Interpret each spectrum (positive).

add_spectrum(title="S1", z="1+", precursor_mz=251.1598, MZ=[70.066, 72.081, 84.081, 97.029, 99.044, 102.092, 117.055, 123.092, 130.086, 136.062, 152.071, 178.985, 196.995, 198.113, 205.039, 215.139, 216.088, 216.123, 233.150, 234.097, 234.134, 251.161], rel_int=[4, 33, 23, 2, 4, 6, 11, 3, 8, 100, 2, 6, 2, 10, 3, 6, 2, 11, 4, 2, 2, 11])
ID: Precursor loses H2O + NH3 to 216.123. Best ion formula, uncertain: C10H23N2O5+. Another ion of the same compound would help confirm this. Elutes at 0.3 min.

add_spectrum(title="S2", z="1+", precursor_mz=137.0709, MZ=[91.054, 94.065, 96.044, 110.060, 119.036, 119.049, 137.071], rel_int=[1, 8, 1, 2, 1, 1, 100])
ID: Precursor loses HCN to 110.060, HNCO to 94.065. Peaks explained: 110.060 C6H8NO+, 96.044 C5H6NO+, 94.065 C6H8N+. [M]+ of C7H9N2O; best candidate, uncertain: 1-Methylnicotinamide, C[n+]1cccc(C(N)=O)c1. Elutes at 0.3 min.
Chance of each structure for C7H9N2O [M]+: 1-Methylnicotinamide, C[n+]1cccc(C(N)=O)c1: 0.52 | not listed: 0.48

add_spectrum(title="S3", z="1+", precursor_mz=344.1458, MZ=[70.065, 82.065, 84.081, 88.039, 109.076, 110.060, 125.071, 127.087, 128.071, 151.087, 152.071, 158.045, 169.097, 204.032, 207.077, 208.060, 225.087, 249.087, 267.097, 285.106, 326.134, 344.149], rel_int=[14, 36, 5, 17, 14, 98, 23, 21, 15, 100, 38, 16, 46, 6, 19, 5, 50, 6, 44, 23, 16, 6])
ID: Peaks explained: 151.087 C8H11N2O+, 110.060 C6H8NO+. Best ion formula, uncertain: C14H22N3O7+. Elutes at 0.4 min.

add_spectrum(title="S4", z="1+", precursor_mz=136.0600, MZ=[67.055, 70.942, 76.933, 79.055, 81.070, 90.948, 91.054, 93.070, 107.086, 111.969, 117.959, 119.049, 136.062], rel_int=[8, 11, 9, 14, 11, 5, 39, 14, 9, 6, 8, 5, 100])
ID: Low-mass fragments fit 67.055 C5H7+. Elutes at 2.5 min.

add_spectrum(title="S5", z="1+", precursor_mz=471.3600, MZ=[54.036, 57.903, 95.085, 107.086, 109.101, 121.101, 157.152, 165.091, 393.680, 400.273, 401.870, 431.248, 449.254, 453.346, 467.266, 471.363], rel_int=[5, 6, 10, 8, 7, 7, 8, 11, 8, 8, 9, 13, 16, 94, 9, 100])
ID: Formula candidates: C29H47N2O3+, score 0.57. If right, neutral C29H46N2O3, [M+H]+. If C29H47N2O3+: fragment formulas: 453.346 C29H45N2O2+, 165.091 C10H13O2+, 107.086 C8H11+, 95.085 C7H11+. Elutes at 5.7 min.

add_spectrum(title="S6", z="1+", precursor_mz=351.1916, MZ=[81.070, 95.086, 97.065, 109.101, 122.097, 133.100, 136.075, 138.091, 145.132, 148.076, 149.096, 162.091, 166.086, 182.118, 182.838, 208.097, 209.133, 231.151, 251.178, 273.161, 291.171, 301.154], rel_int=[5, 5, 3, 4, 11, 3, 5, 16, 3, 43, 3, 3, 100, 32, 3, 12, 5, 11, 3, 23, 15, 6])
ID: Precursor loses C2H4O2 to 291.171. Best ion formula, uncertain: C18H27N2O5+. Elutes at 3.7 min.

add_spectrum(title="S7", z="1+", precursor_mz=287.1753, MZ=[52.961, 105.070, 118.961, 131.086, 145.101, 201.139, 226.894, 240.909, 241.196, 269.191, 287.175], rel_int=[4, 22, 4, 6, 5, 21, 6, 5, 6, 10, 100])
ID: C17H23N2O2+; most likely C17H22N2O2 as [M+H]+. No structure assigned. Elutes at 3.0 min.

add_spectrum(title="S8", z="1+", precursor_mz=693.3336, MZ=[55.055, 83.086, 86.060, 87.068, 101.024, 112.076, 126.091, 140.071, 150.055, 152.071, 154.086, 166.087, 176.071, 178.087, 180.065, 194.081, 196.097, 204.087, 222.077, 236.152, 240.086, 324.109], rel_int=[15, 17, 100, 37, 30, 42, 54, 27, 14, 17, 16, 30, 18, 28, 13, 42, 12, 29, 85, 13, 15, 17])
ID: Low-mass fragments fit 154.086 C8H12NO2+, 152.071 C8H10NO2+, 140.071 C7H10NO2+, 112.076 C6H10NO+, 101.024 C4H5O3+, 86.060 C4H8NO+, 83.086 C6H11+, 55.055 C4H7+. Elutes at 4.1 min.

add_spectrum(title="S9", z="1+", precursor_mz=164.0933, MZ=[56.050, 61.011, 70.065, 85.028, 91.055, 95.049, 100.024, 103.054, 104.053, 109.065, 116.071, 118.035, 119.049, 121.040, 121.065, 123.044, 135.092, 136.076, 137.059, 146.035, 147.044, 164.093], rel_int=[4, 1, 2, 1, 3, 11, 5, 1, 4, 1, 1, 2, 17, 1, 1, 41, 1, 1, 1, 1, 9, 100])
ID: Best ion formula, uncertain: C7H10N5+. Elutes at 0.4 min.

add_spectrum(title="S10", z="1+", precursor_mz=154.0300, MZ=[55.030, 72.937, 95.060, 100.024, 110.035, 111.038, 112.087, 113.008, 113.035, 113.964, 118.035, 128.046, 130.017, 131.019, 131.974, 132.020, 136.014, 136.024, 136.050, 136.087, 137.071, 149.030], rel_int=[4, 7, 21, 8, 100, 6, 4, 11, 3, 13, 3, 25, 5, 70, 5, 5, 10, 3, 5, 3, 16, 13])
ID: No annotation. Elutes at 0.3 min.

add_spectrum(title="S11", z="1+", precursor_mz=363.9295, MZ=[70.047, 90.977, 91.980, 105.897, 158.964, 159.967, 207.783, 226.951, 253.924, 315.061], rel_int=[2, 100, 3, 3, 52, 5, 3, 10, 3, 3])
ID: Reads as inorganic or metal-containing ion. Elutes at 10.6 min.

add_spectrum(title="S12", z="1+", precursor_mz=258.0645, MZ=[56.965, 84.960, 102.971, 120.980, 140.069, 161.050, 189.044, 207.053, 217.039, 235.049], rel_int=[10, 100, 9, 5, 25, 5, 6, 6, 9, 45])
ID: Likely calcium adduct ion: CaC9H16NO5+. Elutes at 1.9 min.

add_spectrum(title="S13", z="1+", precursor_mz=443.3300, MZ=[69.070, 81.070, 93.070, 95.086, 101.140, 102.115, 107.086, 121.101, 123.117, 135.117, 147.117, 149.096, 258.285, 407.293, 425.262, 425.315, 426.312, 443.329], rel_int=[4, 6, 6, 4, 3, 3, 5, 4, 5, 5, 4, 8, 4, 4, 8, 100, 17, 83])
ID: Low-mass fragments fit 149.096 C10H13O+, 107.086 C8H11+, 93.070 C7H9+, 81.070 C6H9+. Elutes at 5.5 min.

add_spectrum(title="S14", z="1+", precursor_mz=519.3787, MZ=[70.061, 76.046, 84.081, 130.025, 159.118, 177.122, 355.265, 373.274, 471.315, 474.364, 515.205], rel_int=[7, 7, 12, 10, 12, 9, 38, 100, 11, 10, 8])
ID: Best ion formula, uncertain: C30H51N2O5+. Elutes at 3.6 min.

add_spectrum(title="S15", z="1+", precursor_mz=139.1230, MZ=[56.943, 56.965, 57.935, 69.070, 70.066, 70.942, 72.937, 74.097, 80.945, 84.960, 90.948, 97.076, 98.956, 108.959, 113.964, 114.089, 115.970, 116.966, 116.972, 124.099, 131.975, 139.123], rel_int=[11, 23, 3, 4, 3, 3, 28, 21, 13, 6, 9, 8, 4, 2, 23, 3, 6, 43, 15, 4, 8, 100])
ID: Precursor loses C3H6 to 97.076. Best ion formula, uncertain: C8H15N2+. This spectrum alone may not be enough to confirm it. Much of the strong signal is not assigned to this ion. Elutes at 0.7 min.

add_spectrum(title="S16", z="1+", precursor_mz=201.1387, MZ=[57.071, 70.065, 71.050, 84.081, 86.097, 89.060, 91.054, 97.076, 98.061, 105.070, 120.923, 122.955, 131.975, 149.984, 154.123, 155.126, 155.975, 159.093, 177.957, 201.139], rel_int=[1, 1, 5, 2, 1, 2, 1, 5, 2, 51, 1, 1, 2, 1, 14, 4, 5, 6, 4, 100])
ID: Precursor loses C3H6 to 159.093. Best ion formula, uncertain: C13H17N2+. This spectrum alone may not be enough to confirm it. Elutes at 2.9 min.

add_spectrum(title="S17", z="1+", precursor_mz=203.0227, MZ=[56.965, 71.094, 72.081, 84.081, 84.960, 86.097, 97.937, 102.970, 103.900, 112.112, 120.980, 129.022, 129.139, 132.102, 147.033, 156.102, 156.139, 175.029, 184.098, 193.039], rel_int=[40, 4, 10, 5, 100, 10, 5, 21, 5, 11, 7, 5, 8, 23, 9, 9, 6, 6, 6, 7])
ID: Likely calcium adduct ion: CaC6H11O5+. Elutes at 0.7 min.

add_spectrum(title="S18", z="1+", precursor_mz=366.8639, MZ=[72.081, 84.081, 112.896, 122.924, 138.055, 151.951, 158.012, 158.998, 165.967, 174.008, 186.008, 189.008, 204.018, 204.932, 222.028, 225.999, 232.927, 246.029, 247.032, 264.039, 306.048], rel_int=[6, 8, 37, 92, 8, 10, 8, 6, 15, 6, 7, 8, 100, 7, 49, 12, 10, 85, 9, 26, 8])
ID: Low-mass fragments fit 138.055 C7H8NO2+, 84.081 C5H10N+, 72.081 C4H10N+. Elutes at 0.2 min.

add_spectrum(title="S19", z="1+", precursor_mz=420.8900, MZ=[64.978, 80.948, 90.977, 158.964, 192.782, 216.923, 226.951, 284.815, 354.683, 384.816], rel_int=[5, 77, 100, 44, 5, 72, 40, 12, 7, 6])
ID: Reads as inorganic or metal-containing ion. Elutes at 9.1 min.

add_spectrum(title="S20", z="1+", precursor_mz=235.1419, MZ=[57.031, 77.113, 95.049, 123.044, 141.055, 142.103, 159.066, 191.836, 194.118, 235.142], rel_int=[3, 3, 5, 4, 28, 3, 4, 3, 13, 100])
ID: Best ion formula, uncertain: C11H20N2NaO2+. Another ion of the same compound would help confirm this. Elutes at 3.0 min.

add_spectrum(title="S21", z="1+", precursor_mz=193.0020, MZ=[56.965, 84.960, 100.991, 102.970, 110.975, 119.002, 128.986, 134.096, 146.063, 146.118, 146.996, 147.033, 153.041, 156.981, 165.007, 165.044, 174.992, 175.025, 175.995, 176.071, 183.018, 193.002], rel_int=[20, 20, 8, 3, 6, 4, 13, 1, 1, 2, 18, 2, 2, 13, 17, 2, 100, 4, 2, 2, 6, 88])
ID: Likely calcium adduct ion: CaC4H9O6+. Elutes at 0.3 min.

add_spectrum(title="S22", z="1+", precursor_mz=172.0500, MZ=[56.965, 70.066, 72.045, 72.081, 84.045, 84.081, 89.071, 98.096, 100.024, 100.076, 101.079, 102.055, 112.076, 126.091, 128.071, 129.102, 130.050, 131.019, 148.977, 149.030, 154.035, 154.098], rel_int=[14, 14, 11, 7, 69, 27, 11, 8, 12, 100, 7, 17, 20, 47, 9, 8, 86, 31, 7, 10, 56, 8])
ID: Low-mass fragments fit 89.071 C3H9N2O+. Elutes at 0.3 min.

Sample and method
Sample origin: Rattus norvegicus
Instrument: Q Exactive
Preparation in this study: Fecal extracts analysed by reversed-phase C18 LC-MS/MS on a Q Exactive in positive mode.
Material: feces
Treatment: control diet
Setting: normal light-dark cycle
Data set: ONR Primary - Rat - fecal
Keywords: ONR, Stool, metabolomics, sleep, GNPS
